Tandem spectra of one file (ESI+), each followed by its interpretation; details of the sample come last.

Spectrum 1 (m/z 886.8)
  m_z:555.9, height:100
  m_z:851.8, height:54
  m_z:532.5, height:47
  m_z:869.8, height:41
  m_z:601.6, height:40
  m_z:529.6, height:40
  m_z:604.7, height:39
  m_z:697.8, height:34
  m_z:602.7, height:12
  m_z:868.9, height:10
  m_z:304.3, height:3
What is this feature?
Ion formula probably C56H104NO6+. Estimated probability 0.59. Elutes at 24.4 min.

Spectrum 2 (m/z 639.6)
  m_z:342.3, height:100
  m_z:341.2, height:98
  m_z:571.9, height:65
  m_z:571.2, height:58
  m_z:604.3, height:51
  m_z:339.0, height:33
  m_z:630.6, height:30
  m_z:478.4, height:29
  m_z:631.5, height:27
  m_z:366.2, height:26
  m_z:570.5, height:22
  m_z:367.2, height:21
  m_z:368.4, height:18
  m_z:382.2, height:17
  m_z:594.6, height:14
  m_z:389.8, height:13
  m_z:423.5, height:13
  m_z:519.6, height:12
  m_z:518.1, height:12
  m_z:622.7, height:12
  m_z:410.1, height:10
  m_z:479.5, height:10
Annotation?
Ion formula probably C39H76NO5+. What was isolated is the M+1 isotope of that ion. Elutes at 3.6 min.

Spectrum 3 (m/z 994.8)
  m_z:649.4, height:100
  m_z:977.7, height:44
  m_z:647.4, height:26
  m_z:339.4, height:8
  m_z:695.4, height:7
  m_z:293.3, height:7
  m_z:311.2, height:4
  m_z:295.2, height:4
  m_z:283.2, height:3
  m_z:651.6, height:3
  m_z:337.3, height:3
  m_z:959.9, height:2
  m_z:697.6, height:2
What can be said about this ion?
Ion formula probably C65H104NO6+. Elutes at 22.2 min.

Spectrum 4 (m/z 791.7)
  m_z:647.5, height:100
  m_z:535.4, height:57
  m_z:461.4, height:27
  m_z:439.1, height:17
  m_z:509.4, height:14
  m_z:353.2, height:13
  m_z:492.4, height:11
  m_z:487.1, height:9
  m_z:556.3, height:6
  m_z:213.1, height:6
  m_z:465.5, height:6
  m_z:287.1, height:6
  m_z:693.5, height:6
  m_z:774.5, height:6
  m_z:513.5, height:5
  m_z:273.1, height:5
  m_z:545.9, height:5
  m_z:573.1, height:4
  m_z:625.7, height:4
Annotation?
Ion formula probably C49H92NO6+. What was isolated is the M+1 isotope of that ion. Elutes at 21.0 min.

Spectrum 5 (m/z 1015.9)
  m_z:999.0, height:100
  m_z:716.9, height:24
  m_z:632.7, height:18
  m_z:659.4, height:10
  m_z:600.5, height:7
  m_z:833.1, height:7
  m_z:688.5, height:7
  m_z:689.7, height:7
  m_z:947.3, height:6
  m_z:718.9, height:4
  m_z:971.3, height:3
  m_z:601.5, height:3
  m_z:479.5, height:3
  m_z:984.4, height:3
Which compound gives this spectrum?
Ion formula probably C65H124NO6+. What was isolated is the M+1 isotope of that ion. Elutes at 30.2 min.

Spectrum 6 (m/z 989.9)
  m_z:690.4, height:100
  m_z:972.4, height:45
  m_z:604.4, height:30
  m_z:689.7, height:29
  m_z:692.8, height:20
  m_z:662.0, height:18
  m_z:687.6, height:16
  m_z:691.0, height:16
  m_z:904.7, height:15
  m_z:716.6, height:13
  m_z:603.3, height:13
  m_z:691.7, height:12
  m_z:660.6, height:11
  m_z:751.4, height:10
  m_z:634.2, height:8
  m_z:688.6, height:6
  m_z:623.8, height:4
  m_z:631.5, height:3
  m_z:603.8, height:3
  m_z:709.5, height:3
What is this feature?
Ion formula probably C62H121N2O6+. Another ion of the same compound would help confirm this. Elutes at 30.8 min.

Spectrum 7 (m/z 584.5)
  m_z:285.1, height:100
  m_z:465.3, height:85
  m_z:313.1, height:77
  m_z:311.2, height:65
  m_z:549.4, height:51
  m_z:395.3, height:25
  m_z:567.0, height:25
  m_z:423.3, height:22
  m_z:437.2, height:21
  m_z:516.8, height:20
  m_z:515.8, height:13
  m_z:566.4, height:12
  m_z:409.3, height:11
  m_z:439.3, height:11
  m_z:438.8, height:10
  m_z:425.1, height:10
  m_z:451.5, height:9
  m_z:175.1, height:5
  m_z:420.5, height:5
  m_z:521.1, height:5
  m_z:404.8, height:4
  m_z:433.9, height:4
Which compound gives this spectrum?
Ion formula probably C35H70NO5+. Elutes at 33.8 min.

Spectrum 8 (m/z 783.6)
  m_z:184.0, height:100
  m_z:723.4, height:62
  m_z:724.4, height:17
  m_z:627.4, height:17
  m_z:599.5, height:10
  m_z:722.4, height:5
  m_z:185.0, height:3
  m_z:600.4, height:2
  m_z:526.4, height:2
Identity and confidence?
Ion formula probably C44H81NO8P+. What was isolated is the M+1 isotope of that ion. Estimated probability 0.61. Elutes at 13.9 min.

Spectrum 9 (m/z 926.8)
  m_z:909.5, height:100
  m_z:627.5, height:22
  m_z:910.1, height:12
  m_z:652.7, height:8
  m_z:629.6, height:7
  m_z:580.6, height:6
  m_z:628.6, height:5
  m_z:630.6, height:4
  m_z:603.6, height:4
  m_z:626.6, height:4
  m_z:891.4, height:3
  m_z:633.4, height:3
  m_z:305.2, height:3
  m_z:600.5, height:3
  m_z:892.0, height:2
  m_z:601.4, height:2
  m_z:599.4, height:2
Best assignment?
Ion formula probably C59H108NO6+. This scan alone may not settle the call. Elutes at 24.0 min.

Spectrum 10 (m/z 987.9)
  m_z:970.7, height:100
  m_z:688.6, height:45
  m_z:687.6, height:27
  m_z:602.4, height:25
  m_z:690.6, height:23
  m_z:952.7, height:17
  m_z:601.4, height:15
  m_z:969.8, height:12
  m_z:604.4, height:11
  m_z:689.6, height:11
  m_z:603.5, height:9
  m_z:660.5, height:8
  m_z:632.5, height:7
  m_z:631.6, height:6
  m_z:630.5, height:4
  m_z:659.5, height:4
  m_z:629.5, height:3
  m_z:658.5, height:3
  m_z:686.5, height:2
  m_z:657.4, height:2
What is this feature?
Ion formula probably C63H120NO6+. What was isolated is the M+1 isotope of that ion. Elutes at 30.0 min.

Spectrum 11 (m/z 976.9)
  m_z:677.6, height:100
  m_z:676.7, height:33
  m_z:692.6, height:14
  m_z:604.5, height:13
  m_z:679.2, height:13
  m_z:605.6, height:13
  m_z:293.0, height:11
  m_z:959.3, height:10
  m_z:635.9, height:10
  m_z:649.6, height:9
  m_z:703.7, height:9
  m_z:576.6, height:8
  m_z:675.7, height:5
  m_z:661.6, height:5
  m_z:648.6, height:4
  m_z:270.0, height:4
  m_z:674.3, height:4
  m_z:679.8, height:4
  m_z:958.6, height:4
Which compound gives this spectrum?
Ion formula probably C62H120NO6+. Elutes at 30.8 min.

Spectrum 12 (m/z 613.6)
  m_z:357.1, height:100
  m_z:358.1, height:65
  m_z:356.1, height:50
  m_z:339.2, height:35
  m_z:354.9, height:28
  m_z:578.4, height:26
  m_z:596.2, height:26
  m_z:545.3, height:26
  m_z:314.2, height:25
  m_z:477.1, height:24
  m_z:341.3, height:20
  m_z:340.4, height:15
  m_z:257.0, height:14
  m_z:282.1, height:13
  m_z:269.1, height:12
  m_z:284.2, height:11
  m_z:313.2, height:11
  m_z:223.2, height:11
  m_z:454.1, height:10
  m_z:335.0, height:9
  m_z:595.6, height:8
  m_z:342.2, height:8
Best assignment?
Ion formula probably C37H74NO5+. What was isolated is the M+1 isotope of that ion. Elutes at 6.1 min.

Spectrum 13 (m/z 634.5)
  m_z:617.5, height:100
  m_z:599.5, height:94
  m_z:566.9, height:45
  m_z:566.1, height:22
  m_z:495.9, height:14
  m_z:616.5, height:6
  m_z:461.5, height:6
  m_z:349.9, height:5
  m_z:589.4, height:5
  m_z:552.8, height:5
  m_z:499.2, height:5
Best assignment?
Ion formula probably C39H72NO5+. Elutes at 35.0 min.

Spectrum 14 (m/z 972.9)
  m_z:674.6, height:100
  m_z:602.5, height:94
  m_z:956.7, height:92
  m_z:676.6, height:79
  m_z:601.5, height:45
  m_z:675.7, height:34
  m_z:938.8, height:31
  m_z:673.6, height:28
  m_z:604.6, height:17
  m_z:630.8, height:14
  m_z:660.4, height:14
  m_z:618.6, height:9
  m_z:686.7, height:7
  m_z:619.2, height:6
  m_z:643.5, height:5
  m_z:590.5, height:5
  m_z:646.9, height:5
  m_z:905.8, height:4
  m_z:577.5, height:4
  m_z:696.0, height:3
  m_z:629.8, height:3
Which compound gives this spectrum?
Ion formula probably C62H118NO6+. Estimated probability 0.74. Elutes at 29.2 min.

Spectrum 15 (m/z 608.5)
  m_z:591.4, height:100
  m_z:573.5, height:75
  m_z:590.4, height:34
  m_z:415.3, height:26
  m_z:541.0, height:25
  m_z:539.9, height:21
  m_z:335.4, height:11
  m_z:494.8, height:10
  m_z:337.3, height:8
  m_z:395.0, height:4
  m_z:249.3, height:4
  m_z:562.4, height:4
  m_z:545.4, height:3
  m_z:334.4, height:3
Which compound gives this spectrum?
Ion formula probably C37H70NO5+. Another ion of the same compound would help confirm this. Elutes at 31.5 min.

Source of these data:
Species: Mus musculus
Instrument: LTQ-FT Thermo Scientific
Preparation in this study: Lipid droplets isolated from mouse liver, lipids extracted, diluted 1:50 for TG and 1:3 for phospholipids; reverse-phase C18 UHPLC (Hypersil GOLD) with positive ESI on LTQ-FT Ultra.
Genotype: wild type
Treatment: fed normal chow diet
Material: hepatocyte lipid droplets
Method: phospholipid positive mode LC-MS, FT-ICR
Project: MetaboLights MTBLS26 - GNPS Lipidomic analysis of lipid droplets from murine hepatocytes reveals distinct signatures for nutritional stress.
